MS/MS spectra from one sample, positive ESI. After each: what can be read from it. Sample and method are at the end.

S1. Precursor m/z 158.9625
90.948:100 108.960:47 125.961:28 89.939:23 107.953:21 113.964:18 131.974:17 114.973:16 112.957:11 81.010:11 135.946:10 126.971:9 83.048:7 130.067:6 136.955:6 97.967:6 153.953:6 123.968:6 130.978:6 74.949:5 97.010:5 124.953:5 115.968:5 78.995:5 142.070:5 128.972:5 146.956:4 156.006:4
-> Likely inorganic or metal-containing ion. Estimated probability 0.80. tR 6.9 min.

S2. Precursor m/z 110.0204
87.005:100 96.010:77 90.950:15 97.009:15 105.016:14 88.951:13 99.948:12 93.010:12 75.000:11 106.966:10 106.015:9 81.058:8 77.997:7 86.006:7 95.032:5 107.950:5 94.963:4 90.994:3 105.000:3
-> Reads as magnesium adduct ion (MgC2H4N3O+). A better scan would help confirm this. Estimated probability 0.90. tR 7.0 min.

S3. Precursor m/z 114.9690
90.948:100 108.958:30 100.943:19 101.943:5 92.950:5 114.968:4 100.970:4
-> Likely inorganic or metal-containing ion. Estimated probability 0.80. tR 6.9 min.

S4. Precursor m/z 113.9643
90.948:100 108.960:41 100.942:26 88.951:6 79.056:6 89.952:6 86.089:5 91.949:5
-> Reads as iron adduct ion (FeC2H4NO+). Estimated probability 0.96. tR 7.0 min.

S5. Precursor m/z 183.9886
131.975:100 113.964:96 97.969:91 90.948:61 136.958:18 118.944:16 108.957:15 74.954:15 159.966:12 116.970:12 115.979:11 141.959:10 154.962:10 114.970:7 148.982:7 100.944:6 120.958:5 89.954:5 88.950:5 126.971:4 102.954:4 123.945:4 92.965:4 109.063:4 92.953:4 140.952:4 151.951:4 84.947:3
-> Likely inorganic or metal-containing ion. Estimated probability 0.80. tR 7.0 min.

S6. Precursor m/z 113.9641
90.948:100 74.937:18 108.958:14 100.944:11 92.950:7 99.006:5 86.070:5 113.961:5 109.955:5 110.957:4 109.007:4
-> Reads as iron adduct ion (FeC2H4NO+). Estimated probability 0.96. tR 6.4 min.

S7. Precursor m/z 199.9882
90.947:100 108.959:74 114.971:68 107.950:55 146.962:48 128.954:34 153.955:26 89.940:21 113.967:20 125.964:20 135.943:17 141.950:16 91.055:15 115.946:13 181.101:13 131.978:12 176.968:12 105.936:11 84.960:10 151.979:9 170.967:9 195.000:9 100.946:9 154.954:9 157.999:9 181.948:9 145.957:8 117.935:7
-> Likely inorganic or metal-containing ion. Estimated probability 0.80. tR 7.0 min.

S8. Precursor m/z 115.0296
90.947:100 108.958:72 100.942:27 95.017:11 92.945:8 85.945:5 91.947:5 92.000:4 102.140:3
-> Likely inorganic or metal-containing ion. Estimated probability 0.80. tR 6.7 min.

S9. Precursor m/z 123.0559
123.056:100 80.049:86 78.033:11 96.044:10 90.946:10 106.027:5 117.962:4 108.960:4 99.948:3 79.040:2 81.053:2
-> Mass differences fit HNCO to 80.049. [M+H]+ of C6H6N2O, probably Nicotinamide, NC(=O)c1cccnc1. Class: Pyridines and derivatives. Estimated probability 0.85. tR 6.6 min.
Structure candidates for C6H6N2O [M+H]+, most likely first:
Nicotinamide, NC(=O)c1cccnc1 (0.85)
none of these (0.15)

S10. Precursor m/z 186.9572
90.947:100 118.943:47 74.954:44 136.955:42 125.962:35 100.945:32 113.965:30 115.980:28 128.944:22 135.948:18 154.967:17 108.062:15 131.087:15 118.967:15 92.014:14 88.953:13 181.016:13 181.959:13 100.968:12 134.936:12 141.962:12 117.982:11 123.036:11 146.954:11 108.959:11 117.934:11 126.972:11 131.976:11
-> Likely inorganic or metal-containing ion. A better scan would help confirm this. Estimated probability 0.78. tR 6.8 min.

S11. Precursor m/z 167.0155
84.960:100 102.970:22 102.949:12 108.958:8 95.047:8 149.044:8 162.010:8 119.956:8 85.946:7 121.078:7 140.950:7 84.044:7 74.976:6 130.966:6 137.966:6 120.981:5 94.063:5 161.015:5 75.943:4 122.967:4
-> Likely inorganic or metal-containing ion. A better scan would help confirm this. Estimated probability 0.78. tR 6.7 min.

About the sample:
Organism or sample type: Mus musculus
Instrument: maXis
Run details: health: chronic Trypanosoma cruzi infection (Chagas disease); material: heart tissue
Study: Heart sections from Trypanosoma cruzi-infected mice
